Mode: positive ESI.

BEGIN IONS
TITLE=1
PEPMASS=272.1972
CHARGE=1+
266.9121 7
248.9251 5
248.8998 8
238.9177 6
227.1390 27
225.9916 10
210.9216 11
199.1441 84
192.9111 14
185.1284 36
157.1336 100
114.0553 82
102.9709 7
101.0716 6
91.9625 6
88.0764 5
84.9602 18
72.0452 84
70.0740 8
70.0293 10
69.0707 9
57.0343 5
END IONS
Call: Ion C13H26N3O3+, likely [M+H]+ of C13H25N3O3; structure open. It comes off at 1.7 min.
Annotated peaks: 57.0343: C3H5O+; 69.0707: C5H9+; 70.0293: C3H4NO+; 72.0452: C3H6NO+; 88.0764: C4H10NO+; 101.0716: C4H9N2O+; 114.0553: C5H8NO2+; 157.1336: C8H17N2O+; 185.1284: C9H17N2O2+ loss of C4H9NO; 199.1441: C10H19N2O2+ loss of C3H7NO; 227.1390: C11H19N2O3+ loss of C2H7N
Chance of each structure for C13H25N3O3 [M+H]+: CC(C)CC(NC(=O)N(C)C)C(=O)N1CCOCC1 0.39; other 0.61

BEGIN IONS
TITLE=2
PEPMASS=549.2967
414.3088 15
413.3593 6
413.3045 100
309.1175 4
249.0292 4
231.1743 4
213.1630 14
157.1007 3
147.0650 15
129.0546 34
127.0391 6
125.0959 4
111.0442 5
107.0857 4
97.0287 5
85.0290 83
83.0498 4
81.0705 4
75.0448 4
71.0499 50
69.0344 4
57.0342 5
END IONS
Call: Fragments with one fitting formula: 85.0290 C4H5O2+, 71.0499 C4H7O+. It comes off at 2.1 min.

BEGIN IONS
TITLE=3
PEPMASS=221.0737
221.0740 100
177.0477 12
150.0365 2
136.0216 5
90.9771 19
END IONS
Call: Ion formula C11H13N2OS+; adduct and structure open. It comes off at 2.3 min.

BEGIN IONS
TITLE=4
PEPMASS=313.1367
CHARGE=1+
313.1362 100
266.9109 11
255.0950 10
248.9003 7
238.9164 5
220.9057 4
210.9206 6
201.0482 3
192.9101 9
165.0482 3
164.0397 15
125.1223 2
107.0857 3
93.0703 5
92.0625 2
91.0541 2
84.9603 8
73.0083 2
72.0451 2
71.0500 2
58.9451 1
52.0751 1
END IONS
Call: Fragments with one fitting formula: 107.0857 C8H11+, 93.0703 C7H9+, 91.0541 C7H7+, 72.0451 C3H6NO+, 71.0500 C4H7O+. It comes off at 2.9 min.

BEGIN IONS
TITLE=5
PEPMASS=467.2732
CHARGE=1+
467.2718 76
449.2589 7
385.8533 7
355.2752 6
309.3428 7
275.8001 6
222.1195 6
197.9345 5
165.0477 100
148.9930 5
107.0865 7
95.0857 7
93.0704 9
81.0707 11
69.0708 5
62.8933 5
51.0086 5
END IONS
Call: Fragments with one fitting formula: 107.0865 C8H11+, 95.0857 C7H11+, 93.0704 C7H9+, 81.0707 C6H9+, 69.0708 C5H9+. It comes off at 4.7 min.

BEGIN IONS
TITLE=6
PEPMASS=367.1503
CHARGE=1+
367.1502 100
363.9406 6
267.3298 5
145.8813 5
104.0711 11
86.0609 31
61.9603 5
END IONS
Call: Fragments with one fitting formula: 104.0711 C4H10NO2+, 86.0609 C4H8NO+. It comes off at 5.2 min.

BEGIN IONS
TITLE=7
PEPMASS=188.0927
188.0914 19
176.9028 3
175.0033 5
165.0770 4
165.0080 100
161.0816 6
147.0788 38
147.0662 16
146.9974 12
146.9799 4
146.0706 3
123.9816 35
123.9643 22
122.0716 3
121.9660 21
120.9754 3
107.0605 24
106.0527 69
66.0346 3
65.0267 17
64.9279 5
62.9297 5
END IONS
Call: Ion formula probably C9H10N5+. This spectrum alone may not be enough to confirm it. It comes off at 7.5 min.

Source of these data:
Source: Solanum tuberosum
Instrument: Orbitrap
Extract: methanol with 1% acetic acid
Material: tuber skin (periderm)
